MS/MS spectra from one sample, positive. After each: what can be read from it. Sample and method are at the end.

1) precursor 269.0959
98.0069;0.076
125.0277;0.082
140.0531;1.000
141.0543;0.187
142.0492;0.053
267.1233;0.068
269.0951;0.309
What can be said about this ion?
C12H17N2O3S+; most likely C12H16N2O3S as [M+H]+. No structure assigned. Estimated probability 0.83. Elutes at 2.8 min.
Peak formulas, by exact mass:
  269.0951 precursor
  142.0492 C6H8NO3+ (loss of C6H9NS)
  125.0277 C3H9O3S+ (loss of C9H8N2)
  98.0069 C4H4NS+ (loss of C8H13NO3)

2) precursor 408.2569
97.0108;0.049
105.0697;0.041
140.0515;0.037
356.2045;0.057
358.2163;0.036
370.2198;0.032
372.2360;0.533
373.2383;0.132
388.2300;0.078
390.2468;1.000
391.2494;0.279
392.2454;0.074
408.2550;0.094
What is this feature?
Tentative composition C23H38NO3S+. Estimated probability 0.59. Elutes at 2.9 min.
Peak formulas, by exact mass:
  408.2550 precursor
  390.2468 C23H36NO2S+ (loss of H2O)
  372.2360 C23H34NOS+ (loss of 2 H2O)
  356.2045 C22H30NOS+ (loss of CH8O2)
  105.0697 C8H9+
  97.0108 C5H5S+

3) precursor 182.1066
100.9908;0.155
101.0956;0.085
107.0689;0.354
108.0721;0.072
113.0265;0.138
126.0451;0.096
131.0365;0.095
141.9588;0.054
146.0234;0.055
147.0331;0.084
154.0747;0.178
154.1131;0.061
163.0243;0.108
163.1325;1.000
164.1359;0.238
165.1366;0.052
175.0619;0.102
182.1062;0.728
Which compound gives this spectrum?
Neutral losses: C2H4 to 154.0747. Elutes at 2.8 min.

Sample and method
Sample origin: Cyanobacteria
Instrument: maXis
Title: Cyanobacteria Plate 32 33 34
Accession: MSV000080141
